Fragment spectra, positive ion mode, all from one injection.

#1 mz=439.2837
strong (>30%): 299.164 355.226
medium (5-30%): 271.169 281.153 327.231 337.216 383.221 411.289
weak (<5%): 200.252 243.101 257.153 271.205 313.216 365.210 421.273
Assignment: Tentative composition C28H39O4+. (p = 0.51). Retention 35.3 min.
Peak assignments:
- 243.101 C15H15O3+ (loss of C13H24O)
- 271.169 C18H23O2+ (loss of C10H16O2)
- 281.153 C19H21O2+ (loss of C9H18O2)
- 299.164 C19H23O3+ (loss of C9H16O)
- 327.231 C22H31O2+ (loss of C6H8O2)
- 337.216 C23H29O2+ (loss of C5H10O2)
- 355.226 C23H31O3+ (loss of C5H8O)
- 383.221 C24H31O4+ (loss of C4H8)
- 411.289 C27H39O3+ (loss of CO)

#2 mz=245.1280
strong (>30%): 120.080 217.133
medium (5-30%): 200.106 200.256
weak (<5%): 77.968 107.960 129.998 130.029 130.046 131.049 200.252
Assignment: [M+H]+ of C14H16N2O2; a weak lead is cyclo(L-Phe-D-Pro), O=C1NC(Cc2ccccc2)C(=O)N2CCCC12 or something close to it. (p = 0.65). Retention 36.5 min.
Ranked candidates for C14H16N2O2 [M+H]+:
- cyclo(L-Phe-D-Pro), O=C1NC(Cc2ccccc2)C(=O)N2CCCC12 (47%)
- something else (53%)
Peak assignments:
- 120.080 C8H10N+ (loss of C6H7NO2)
- 200.106 C13H14NO+ (loss of CH3NO)
- 217.133 C13H17N2O+ (loss of CO)

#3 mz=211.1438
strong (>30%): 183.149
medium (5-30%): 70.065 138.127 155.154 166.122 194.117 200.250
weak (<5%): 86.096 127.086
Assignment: Ion C11H19N2O2+, likely [M+H]+ of C11H18N2O2; structure open. (p = 0.86). Retention 35.8 min.
Peak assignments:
- 70.065 C4H8N+ (loss of C7H11NO2)
- 86.096 C5H12N+ (loss of C6H7NO2)
- 138.127 C9H16N+ (loss of C2H3NO2)
- 155.154 C9H19N2+ (loss of C2O2)
- 166.122 C10H16NO+ (loss of CH3NO)
- 183.149 C10H19N2O+ (loss of CO)
- 194.117 C11H16NO2+ (loss of NH3)

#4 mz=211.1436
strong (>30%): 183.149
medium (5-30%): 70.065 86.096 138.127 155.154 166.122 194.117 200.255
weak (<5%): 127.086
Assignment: Ion C11H19N2O2+, likely [M+H]+ of C11H18N2O2; structure open. Likely class: Carboxylic acids and derivatives. (p = 0.86). Retention 36.0 min.
Peak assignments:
- 70.065 C4H8N+ (loss of C7H11NO2)
- 86.096 C5H12N+ (loss of C6H7NO2)
- 138.127 C9H16N+ (loss of C2H3NO2)
- 155.154 C9H19N2+ (loss of C2O2)
- 166.122 C10H16NO+ (loss of CH3NO)
- 183.149 C10H19N2O+ (loss of CO)
- 194.117 C11H16NO2+ (loss of NH3)

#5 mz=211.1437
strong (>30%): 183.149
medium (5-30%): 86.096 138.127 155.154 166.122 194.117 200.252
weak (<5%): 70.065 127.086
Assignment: Ion C11H19N2O2+, likely [M+H]+ of C11H18N2O2; structure open. (p = 0.85). Retention 36.0 min.
Peak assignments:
- 70.065 C4H8N+ (loss of C7H11NO2)
- 86.096 C5H12N+ (loss of C6H7NO2)
- 138.127 C9H16N+ (loss of C2H3NO2)
- 155.154 C9H19N2+ (loss of C2O2)
- 166.122 C10H16NO+ (loss of CH3NO)
- 183.149 C10H19N2O+ (loss of CO)
- 194.117 C11H16NO2+ (loss of NH3)

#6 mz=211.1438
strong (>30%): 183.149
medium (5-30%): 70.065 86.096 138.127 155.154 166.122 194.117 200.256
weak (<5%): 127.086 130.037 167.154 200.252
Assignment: Ion C11H19N2O2+, likely [M+H]+ of C11H18N2O2; structure open. Likely class: Carboxylic acids and derivatives. (p = 0.85). Retention 36.5 min.
Peak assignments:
- 70.065 C4H8N+ (loss of C7H11NO2)
- 86.096 C5H12N+ (loss of C6H7NO2)
- 127.086 C6H11N2O+ (loss of C5H8O)
- 138.127 C9H16N+ (loss of C2H3NO2)
- 155.154 C9H19N2+ (loss of C2O2)
- 166.122 C10H16NO+ (loss of CH3NO)
- 183.149 C10H19N2O+ (loss of CO)
- 194.117 C11H16NO2+ (loss of NH3)

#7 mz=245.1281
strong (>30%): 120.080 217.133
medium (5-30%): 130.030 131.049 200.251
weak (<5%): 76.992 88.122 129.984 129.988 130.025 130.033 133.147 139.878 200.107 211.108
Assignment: [M+H]+ of C14H16N2O2; a weak lead is cyclo(L-Phe-D-Pro), O=C1NC(Cc2ccccc2)C(=O)N2CCCC12 or something close to it. (p = 0.64). Retention 35.9 min.
Ranked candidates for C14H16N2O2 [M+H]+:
- cyclo(L-Phe-D-Pro), O=C1NC(Cc2ccccc2)C(=O)N2CCCC12 (47%)
- something else (53%)
Peak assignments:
- 120.080 C8H10N+ (loss of C6H7NO2)
- 131.049 C9H7O+ (loss of C5H10N2O)
- 200.107 C13H14NO+ (loss of CH3NO)
- 217.133 C13H17N2O+ (loss of CO)

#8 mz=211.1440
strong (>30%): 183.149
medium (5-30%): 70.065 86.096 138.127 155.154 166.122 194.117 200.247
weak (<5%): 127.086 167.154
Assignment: Ion C11H19N2O2+, likely [M+H]+ of C11H18N2O2; structure open. (p = 0.86). Retention 35.7 min.
Peak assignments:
- 70.065 C4H8N+ (loss of C7H11NO2)
- 86.096 C5H12N+ (loss of C6H7NO2)
- 138.127 C9H16N+ (loss of C2H3NO2)
- 155.154 C9H19N2+ (loss of C2O2)
- 166.122 C10H16NO+ (loss of CH3NO)
- 183.149 C10H19N2O+ (loss of CO)
- 194.117 C11H16NO2+ (loss of NH3)

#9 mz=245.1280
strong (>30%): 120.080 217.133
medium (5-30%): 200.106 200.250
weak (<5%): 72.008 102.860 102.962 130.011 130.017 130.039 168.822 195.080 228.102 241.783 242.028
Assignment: [M+H]+ of C14H16N2O2; a weak lead is cyclo(L-Phe-D-Pro), O=C1NC(Cc2ccccc2)C(=O)N2CCCC12 or something close to it. Likely class: Carboxylic acids and derivatives. (p = 0.64). Retention 36.0 min.
Ranked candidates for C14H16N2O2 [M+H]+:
- cyclo(L-Phe-D-Pro), O=C1NC(Cc2ccccc2)C(=O)N2CCCC12 (47%)
- something else (53%)
Peak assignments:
- 120.080 C8H10N+ (loss of C6H7NO2)
- 200.106 C13H14NO+ (loss of CH3NO)
- 217.133 C13H17N2O+ (loss of CO)

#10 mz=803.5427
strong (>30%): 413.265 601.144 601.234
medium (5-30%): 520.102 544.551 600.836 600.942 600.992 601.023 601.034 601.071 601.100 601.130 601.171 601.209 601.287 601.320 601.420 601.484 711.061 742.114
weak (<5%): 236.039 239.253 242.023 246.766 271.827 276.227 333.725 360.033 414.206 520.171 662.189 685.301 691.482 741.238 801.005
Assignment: Tentative composition C48H76NaO8+. Much of the strong signal is not assigned to this ion. Retention 35.5 min.

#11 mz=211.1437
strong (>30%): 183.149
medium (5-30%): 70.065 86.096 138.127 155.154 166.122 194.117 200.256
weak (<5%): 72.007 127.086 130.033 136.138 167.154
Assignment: Ion C11H19N2O2+, likely [M+H]+ of C11H18N2O2; structure open. (p = 0.86). Retention 36.6 min.
Peak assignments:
- 70.065 C4H8N+ (loss of C7H11NO2)
- 86.096 C5H12N+ (loss of C6H7NO2)
- 138.127 C9H16N+ (loss of C2H3NO2)
- 155.154 C9H19N2+ (loss of C2O2)
- 166.122 C10H16NO+ (loss of CH3NO)
- 183.149 C10H19N2O+ (loss of CO)
- 194.117 C11H16NO2+ (loss of NH3)

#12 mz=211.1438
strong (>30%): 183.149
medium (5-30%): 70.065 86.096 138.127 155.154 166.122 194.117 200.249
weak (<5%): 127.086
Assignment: Ion C11H19N2O2+, likely [M+H]+ of C11H18N2O2; structure open. Likely class: Carboxylic acids and derivatives. (p = 0.86). Retention 35.9 min.
Peak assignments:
- 70.065 C4H8N+ (loss of C7H11NO2)
- 86.096 C5H12N+ (loss of C6H7NO2)
- 138.127 C9H16N+ (loss of C2H3NO2)
- 155.154 C9H19N2+ (loss of C2O2)
- 166.122 C10H16NO+ (loss of CH3NO)
- 183.149 C10H19N2O+ (loss of CO)
- 194.117 C11H16NO2+ (loss of NH3)

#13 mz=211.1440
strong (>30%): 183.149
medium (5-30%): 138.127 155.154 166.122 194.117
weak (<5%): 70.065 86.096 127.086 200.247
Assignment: Ion C11H19N2O2+, likely [M+H]+ of C11H18N2O2; structure open. Likely class: Carboxylic acids and derivatives. (p = 0.86). Retention 35.8 min.
Peak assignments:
- 70.065 C4H8N+ (loss of C7H11NO2)
- 138.127 C9H16N+ (loss of C2H3NO2)
- 155.154 C9H19N2+ (loss of C2O2)
- 166.122 C10H16NO+ (loss of CH3NO)
- 183.149 C10H19N2O+ (loss of CO)
- 194.117 C11H16NO2+ (loss of NH3)

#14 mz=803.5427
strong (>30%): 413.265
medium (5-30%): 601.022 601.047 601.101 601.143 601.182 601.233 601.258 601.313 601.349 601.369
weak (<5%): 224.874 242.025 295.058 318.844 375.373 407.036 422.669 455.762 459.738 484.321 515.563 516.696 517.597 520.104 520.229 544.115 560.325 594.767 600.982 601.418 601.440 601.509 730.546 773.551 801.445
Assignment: Tentative composition C48H76NaO8+. (p = 0.60). Retention 35.6 min.
Peak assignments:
- 413.265 C24H38NaO4+
- 601.349 C36H50NaO6+
- 601.369 C33H54NaO8+

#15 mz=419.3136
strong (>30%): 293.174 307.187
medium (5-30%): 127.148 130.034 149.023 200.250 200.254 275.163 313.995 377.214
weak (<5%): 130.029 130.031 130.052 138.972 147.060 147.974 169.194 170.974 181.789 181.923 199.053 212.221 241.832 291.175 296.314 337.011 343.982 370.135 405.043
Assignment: Ion C24H44NaO4+, likely [M+Na]+ of C24H44O4; structure open. This ion alone may not settle the call. (p = 0.76). Retention 36.4 min.
Peak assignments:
- 127.148 C9H19+
- 169.194 C12H25+
- 307.187 C16H28NaO4+ (loss of C8H16)

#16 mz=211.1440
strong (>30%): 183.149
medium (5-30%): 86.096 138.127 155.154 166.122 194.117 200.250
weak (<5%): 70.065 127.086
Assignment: Ion C11H19N2O2+, likely [M+H]+ of C11H18N2O2; structure open. (p = 0.86). Retention 35.4 min.
Peak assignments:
- 70.065 C4H8N+ (loss of C7H11NO2)
- 86.096 C5H12N+ (loss of C6H7NO2)
- 138.127 C9H16N+ (loss of C2H3NO2)
- 155.154 C9H19N2+ (loss of C2O2)
- 166.122 C10H16NO+ (loss of CH3NO)
- 183.149 C10H19N2O+ (loss of CO)
- 194.117 C11H16NO2+ (loss of NH3)

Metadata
Sample origin: Streptomyces tendae
Mass spectrometer: LTQ Orbitrap XL
Material: culture supernatant extract
Method: LTQ Orbitrap XL
Extract: ethyl acetate
Genome: PRJNA600621
Strain: VITAKN
Medium: AM3 medium with 3% sea salt
Study: Streptomyces tendae VITAKN with quorum sensing inhibitory activity
